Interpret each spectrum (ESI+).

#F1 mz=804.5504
(146.9813 12); (184.0727 100); (599.5035 6) = C39H67O4+; (621.4880 25); (622.4888 11); (623.4932 10); (745.4734 26) = C43H70O8P+ (C3H9N lost); (746.4736 12) = C42H69NO8P+ (C4H10 lost); (804.5529 32) = precursor
Call: Probably PC 38:7, C46H78NO8P, as [M+H]+. tR 8.6 min.

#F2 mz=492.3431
(124.9982 4) = C2H6O4P+; (155.0089 13) = C3H8O5P+; (254.0370 4); (320.3313 100) = C22H42N+ (C3H9O6P lost); (321.3347 17); (322.3447 6) = C22H44N+ (C3H7O6P lost); (338.3409 26) = C22H44NO+ (C3H7O5P lost); (339.3427 7)
Call: Probably LPE O-20:2, C25H50NO6P, as [M+H]+. tR 7.7 min.

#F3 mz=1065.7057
(204.0865 96) = C8H14NO5+; (205.0894 13); (366.1356 22); (502.5013 32) = C34H64NO+; (520.5063 100); (521.5116 59); (538.5119 17); (539.5237 13); (682.5581 38) = C40H76NO7+; (683.5648 19); (844.6250 16); (1047.6910 30) = C54H99N2O17+ (H2O lost); (1048.7010 18); (1062.6617 16)
Call: Ion C54H101N2O18+, likely [M+H]+ of C54H100N2O18; structure open. tR 7.8 min.
Ranked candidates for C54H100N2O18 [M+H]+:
- GA2 d18:1/16:0, CCCCCCCCCCCCCC=CC(O)C(COC1OC(CO)C(OC2OC(CO)C(OC3OC(CO)C(O)C(O)C3NC(C)=O)C(O)C2O)C(O)C1O)NC(=O)CCCCCCCCCCCCCCC (0.21)
- CCCCCCCCCCCCCC=CC(O)C(COC1OC(CO)C(OC2OC(CO)C(O)C(OC3OC(CO)C(O)C(O)C3NC(C)=O)C2O)C(O)C1O)NC(=O)CCCCCCCCCCCCCCC (0.19)
- GA2 d20:1/14:0, CCCCCCCCCCCCCCCC=CC(O)C(COC1OC(CO)C(OC2OC(CO)C(OC3OC(CO)C(O)C(O)C3NC(C)=O)C(O)C2O)C(O)C1O)NC(=O)CCCCCCCCCCCCC (0.07)
- GA2 d18:0/16:1, CCCCCCCCCC=CCCCCC(=O)NC(COC1OC(CO)C(OC2OC(CO)C(OC3OC(CO)C(O)C(O)C3NC(C)=O)C(O)C2O)C(O)C1O)C(O)CCCCCCCCCCCCCCC (0.03)
- none of these (0.50)

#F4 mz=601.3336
(95.0858 5) = C7H11+; (98.9912 8); (109.1078 5); (155.0070 14); (184.0670 4); (256.9513 6); (256.9697 5) = C5H6O10P+; (297.1194 5) = C11H21O9+; (341.3025 100) = C21H41O3+; (342.3063 27); (410.0057 6); (457.3753 4); (487.2398 4) = C24H40O8P+ (C3H14O4 lost); (563.6940 5)
Call: Probably LPI 18:0, C27H53O12P, as [M+H]+. tR 7.6 min.

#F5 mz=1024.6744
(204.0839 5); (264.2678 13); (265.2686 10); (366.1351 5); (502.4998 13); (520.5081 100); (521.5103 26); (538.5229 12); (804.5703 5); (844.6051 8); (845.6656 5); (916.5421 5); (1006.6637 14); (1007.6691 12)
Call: Ion C52H98NO18+, likely [M+H]+ of C52H97NO18; structure open. Much of the strong signal is not assigned to this ion. tR 8.3 min.

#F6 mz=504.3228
(143.0001 4); (165.1131 4); (262.0143 4); (263.0457 16) = C13H12O4P+; (319.1083 20) = C17H20O4P+ (C12H27N lost); (320.1057 5) = C16H19NO4P+ (C13H28 lost); (369.2253 4); (375.1706 100) = C21H28O4P+ (C8H19N lost); (376.1759 23); (431.2332 34) = C25H36O4P+ (C4H11N lost); (433.2460 5) = C25H38O4P+ (C4H9N lost); (449.2420 5); (487.3165 15); (501.3815 11)
Call: Ion formula probably C29H47NO4P+. tR 8.5 min.
Ranked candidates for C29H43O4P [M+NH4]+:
- CC(C)(C)c1cc2c(c(C(C)(C)C)c1)OP(=O)(O)Oc1c(cc(C(C)(C)C)cc1C(C)(C)C)C2 (0.45)
- none of these (0.55)

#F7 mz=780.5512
(146.9818 13) = C2H5NaO4P+; (184.0732 100); (185.0758 4); (597.4832 11); (721.4788 10) = C39H71NaO8P+ (C3H9N lost); (722.4834 4); (780.5510 13) = precursor
Call: Ion formula probably C42H80NNaO8P+. Likely class: Glycerophospholipids. tR 9.3 min.

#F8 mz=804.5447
(140.0647 13); (146.9860 7); (184.0735 100); (185.0765 9); (321.1280 6) = C24H17O+; (478.2006 10) = C24H33NO7P+; (498.8573 6); (537.2705 12); (537.3120 7); (562.2131 7); (569.2565 8); (581.3027 6); (752.4813 7); (804.5379 7)
Call: A weak lead: PC 38:7, C46H78NO8P, [M+H]+. A better scan would help confirm this. tR 7.9 min.

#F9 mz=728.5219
(146.9813 27); (184.0732 100); (337.2738 14) = C21H37O3+; (339.2873 6) = C21H39O3+; (523.4696 8) = C33H63O4+; (542.4899 5) = C36H64NO2+ (C4H11O6P lost); (544.5057 6) = C36H66NO2+ (C4H9O6P lost); (545.4521 16) = C35H61O4+ (C5H14NO4P lost); (668.4991 9) = C38H71NO6P+ (C2H4O2 lost); (669.4462 9) = C37H66O8P+ (C3H9N lost); (670.4504 4); (728.5184 20) = precursor
Call: Ion C40H75NO8P+, likely [M+H]+ of C40H74NO8P; structure open. tR 9.0 min.

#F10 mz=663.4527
(136.0605 9); (138.9632 9); (184.0772 12); (309.2794 12); (439.1944 30); (495.2628 100) = C30H40O4P+ (C12H24 lost); (496.2636 49); (523.4656 10); (524.4744 12); (551.3272 82) = C34H48O4P+ (C8H16 lost); (552.3396 13); (607.3887 24) = C38H56O4P+ (C4H8 lost); (608.4040 12); (663.4572 11) = precursor
Call: Tentatively Tris(2,4-di-tert-butylphenyl)phosphate, CC(C)(C)c1ccc(OP(=O)(Oc2ccc(C(C)(C)C)cc2C(C)(C)C)Oc2ccc(C(C)(C)C)cc2C(C)(C)C)c(C(C)(C)C)c1 or a related isomer (C42H63O4P, [M+H]+). A better scan would help confirm this. tR 9.0 min.
Ranked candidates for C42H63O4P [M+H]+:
- Tris(2,4-di-tert-butylphenyl)phosphate, CC(C)(C)c1ccc(OP(=O)(Oc2ccc(C(C)(C)C)cc2C(C)(C)C)Oc2ccc(C(C)(C)C)cc2C(C)(C)C)c(C(C)(C)C)c1 (0.46)
- tris(2,6-ditert-butylphenyl) phosphate, CC(C)(C)c1cccc(C(C)(C)C)c1OP(=O)(Oc1c(C(C)(C)C)cccc1C(C)(C)C)Oc1c(C(C)(C)C)cccc1C(C)(C)C (0.06)
- tris(2,5-ditert-butylphenyl) phosphate, CC(C)(C)c1ccc(C(C)(C)C)c(OP(=O)(Oc2cc(C(C)(C)C)ccc2C(C)(C)C)Oc2cc(C(C)(C)C)ccc2C(C)(C)C)c1 (0.04)
- none of these (0.44)

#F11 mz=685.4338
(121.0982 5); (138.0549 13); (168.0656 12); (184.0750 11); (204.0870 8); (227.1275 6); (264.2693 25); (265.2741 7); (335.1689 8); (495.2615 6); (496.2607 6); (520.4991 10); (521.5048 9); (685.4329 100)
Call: No confident match or formula. tR 8.5 min.

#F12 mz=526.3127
(97.1020 6) = C7H13+; (115.0749 6) = C6H11O2+; (155.0102 9) = C3H8O5P+; (173.0169 18); (184.0733 15); (249.2582 7) = C18H33+; (285.2773 7) = C18H37O2+; (339.2872 24) = C21H39O3+ (C3H10NO6P lost); (340.2938 6); (341.3031 100) = C21H41O3+ (C3H8NO6P lost); (342.3071 26); (343.3095 6); (352.2920 6); (354.2987 10) = C21H40NO3+ (C3H9O6P lost)
Call: Probably LPS 18:0, C24H48NO9P, as [M+H]+. tR 7.8 min.

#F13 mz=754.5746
(95.0906 10); (184.0730 100); (203.1758 9); (269.2232 12) = C20H29+; (330.2787 9) = C22H36NO+; (339.2839 13); (341.3035 17) = C21H41O3+; (361.2717 41) = C23H37O3+; (362.2762 15); (363.2887 13) = C23H39O3+; (611.5405 9) = C41H71O3+ (C2H10NO4P lost); (613.5573 21) = C41H73O3+ (C2H8NO4P lost); (614.5513 15) = C40H72NO3+ (C3H9O4P lost); (751.5526 9)
Call: Ion formula probably C43H81NO7P+. tR 8.3 min.

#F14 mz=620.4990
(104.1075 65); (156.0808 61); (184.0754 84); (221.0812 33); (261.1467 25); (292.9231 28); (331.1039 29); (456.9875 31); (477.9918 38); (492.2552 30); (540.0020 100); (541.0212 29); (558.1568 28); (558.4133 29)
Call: Ion formula probably C34H71NO6P+. A better scan would help confirm this. tR 9.3 min.

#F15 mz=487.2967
(137.1276 5); (140.0596 6); (151.0773 5); (187.0180 4); (256.1273 6); (263.0447 35) = C13H12O4P+; (279.2849 5); (319.1075 100) = C17H20O4P+ (C12H24 lost); (320.1118 23); (375.1711 67) = C21H28O4P+ (C8H16 lost); (376.1763 11); (378.1890 5); (378.7467 6); (412.9095 4)
Call: Ion C29H44O4P+, likely [M+H]+ of C29H43O4P; structure open. tR 8.5 min.
Ranked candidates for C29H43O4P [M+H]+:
- CC(C)(C)c1cc2c(c(C(C)(C)C)c1)OP(=O)(O)Oc1c(cc(C(C)(C)C)cc1C(C)(C)C)C2 (0.48)
- none of these (0.52)

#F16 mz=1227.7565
(138.0552 4) = C7H8NO2+; (168.0651 4) = C8H10NO3+; (204.0852 26) = C8H14NO5+; (366.1406 100) = C14H24NO10+; (367.1379 7) = C18H23O8+; (520.5072 16); (521.5252 5); (528.1908 5); (538.5107 7); (539.5167 5); (690.2455 8); (1006.6748 5); (1209.7390 6) = C60H109N2O22+ (H2O lost)
Call: Tentatively CCCCCCCCCCCCCC=CC(O)C(COC1OC(CO)C(OC2OC(CO)C(OC3OC(CO)C(O)C(O)C3NC(C)=O)C(OC3OC(CO)C(O)C(O)C3O)C2O)C(O)C1O)NC(=O)CCCCCCCCCCCCCCC or a related isomer (C60H110N2O23, [M+H]+). tR 8.1 min.

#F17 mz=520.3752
(98.9809 4); (109.0993 4); (155.0109 6); (184.0724 7); (348.2448 5); (348.3615 100) = C24H46N+ (C3H9O6P lost); (349.3635 31); (366.3698 17) = C24H48NO+ (C3H7O5P lost); (367.3780 9); (446.3416 13) = C24H49NO4P+ (C3H6O2 lost); (502.3778 5); (520.3718 11) = precursor
Call: Probably LPE O-22:2, C27H54NO6P, as [M+H]+. tR 8.4 min.

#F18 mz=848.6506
(184.0710 100); (282.2914 7); (360.0380 9); (502.3211 10); (666.6309 7); (686.4924 7); (727.5619 8) = C42H80O7P+ (C8H11N lost); (782.5421 10); (789.4955 7); (792.5106 7); (808.0104 16); (846.5480 12); (846.6392 7); (848.6415 15)
Call: Ion formula probably C50H91NO7P+. tR 9.0 min.

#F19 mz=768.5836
(184.0726 100); (205.0515 4); (264.2684 13) = C18H34N+; (585.5217 6) = C39H69O3+ (C5H14NO4P lost); (709.5191 11) = C41H74O7P+ (C3H9N lost); (710.5141 7) = C40H73NO7P+ (C4H10 lost); (765.4517 5)
Call: Ion formula probably C44H83NO7P+. tR 8.1 min.

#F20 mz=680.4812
(184.0731 100); (185.0770 15); (439.2058 5) = C26H32O4P+; (495.2661 15) = C30H40O4P+ (C12H27N lost); (496.2697 7); (551.3265 29) = C34H48O4P+ (C8H19N lost); (552.3298 8); (607.3896 11) = C38H56O4P+ (C4H11N lost); (608.3868 14) = C37H55NO4P+ (C5H12 lost); (663.4551 8) = C42H64O4P+ (NH3 lost); (677.5554 5)
Call: Ion formula probably C42H67NO4P+. A better scan would help confirm this. tR 8.6 min.

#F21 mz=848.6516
(146.9789 11); (184.0714 100); (185.0785 19); (186.0792 7); (203.1130 7); (598.4812 8); (599.4929 7); (721.4974 6); (772.5204 6); (780.5499 30); (780.6008 9) = C49H83NO4P+ (CH8O3 lost); (781.5668 12); (808.0054 14); (848.6398 18)
Call: Ion formula probably C50H91NO7P+. tR 9.4 min.

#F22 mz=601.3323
(85.0961 9); (137.1317 7) = C10H17+; (145.0510 9); (155.0068 11); (261.0299 7) = C13H10O4P+; (285.2827 8); (341.3034 100) = C21H41O3+; (342.3080 43); (399.0276 7); (421.2638 7); (428.7380 8); (437.7312 8); (449.8045 8); (514.4380 7)
Call: A weak lead: LPI 18:0, C27H53O12P, [M+H]+. A better scan would help confirm this. tR 7.7 min.

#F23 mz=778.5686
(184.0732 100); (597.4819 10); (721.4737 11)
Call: Ion formula probably C45H81NO7P+. tR 9.2 min.

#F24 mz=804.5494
(142.0947 5); (184.0754 100); (185.0749 5); (252.2664 6) = C17H34N+; (256.0108 5); (478.3401 6); (519.2639 12); (537.2646 18) = C28H42O8P+; (621.4777 14); (622.4865 8); (745.4660 6); (746.5032 6) = C43H73NO7P+ (C3H6O lost); (775.4966 6); (801.8663 6)
Call: Ion C46H79NO8P+, likely [M+H]+ of C46H78NO8P; structure open. Likely class: Glycerophospholipids. tR 8.1 min.

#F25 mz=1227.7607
(168.0652 4) = C8H10NO3+; (204.0881 17); (366.1385 100) = C14H24NO10+; (367.1465 11); (520.5107 14); (521.5079 8); (528.1949 6); (538.5191 5); (1209.7494 4) = C60H109N2O22+ (H2O lost)
Call: Tentatively CCCCCCCCCCCCCC=CC(O)C(COC1OC(CO)C(OC2OC(CO)C(OC3OC(CO)C(O)C(O)C3NC(C)=O)C(OC3OC(CO)C(O)C(O)C3O)C2O)C(O)C1O)NC(=O)CCCCCCCCCCCCCCC or a related isomer (C60H110N2O23, [M+H]+). tR 8.1 min.

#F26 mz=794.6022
(146.9799 9); (184.0728 100); (185.0775 4); (589.5460 8); (611.5406 4) = C41H71O3+ (C5H14NO4P lost); (735.5224 19); (736.5334 10); (792.5797 8); (794.5989 15) = precursor
Call: Ion formula probably C46H85NO7P+. This ion alone may not settle the call. tR 9.0 min.

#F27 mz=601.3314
(98.9855 8); (115.0893 7); (155.0104 26) = C3H8O5P+; (166.0680 7); (184.0693 6); (261.0356 6) = C6H14O9P+; (264.2680 7); (267.2691 7) = C18H35O+; (268.2727 6); (335.0710 6) = C9H20O11P+; (341.3036 100) = C21H41O3+; (342.3082 25); (421.2664 7) = C21H42O6P+ (C6H12O6 lost); (441.1669 6)
Call: Probably LPI 18:0, C27H53O12P, as [M+H]+. tR 7.6 min.

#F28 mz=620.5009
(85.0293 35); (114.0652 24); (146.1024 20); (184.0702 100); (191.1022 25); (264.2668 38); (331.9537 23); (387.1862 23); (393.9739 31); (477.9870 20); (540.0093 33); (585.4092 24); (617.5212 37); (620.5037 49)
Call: Ion formula probably C34H71NO6P+. A better scan would help confirm this. Much of the strong signal is not assigned to this ion. tR 9.3 min.

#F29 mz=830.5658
(146.9815 17); (166.0969 8); (184.0715 100); (185.0754 10); (186.0804 7); (305.9783 6); (405.2578 5); (519.2652 5); (647.5079 9); (648.5007 10); (771.4921 21) = C45H72O8P+ (C3H9N lost); (772.5046 6); (773.4944 6); (830.5607 22) = precursor
Call: Ion C48H81NO8P+, likely [M+H]+ of C48H80NO8P; structure open. Likely class: Glycerophospholipids. tR 8.8 min.

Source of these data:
Species: Homo sapiens
Mass spectrometer: maXis
Preparation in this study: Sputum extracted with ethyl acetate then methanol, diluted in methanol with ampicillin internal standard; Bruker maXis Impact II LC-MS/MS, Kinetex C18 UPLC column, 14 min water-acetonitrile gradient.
Sample metadata: extract: ethyl acetate and methanol; method: Bruker maXis Impact II, C18 reversed-phase LC-MS/MS; material: sputum; clinical group: cystic fibrosis
Project: Longitudinal CF Sputum Samples
Accession: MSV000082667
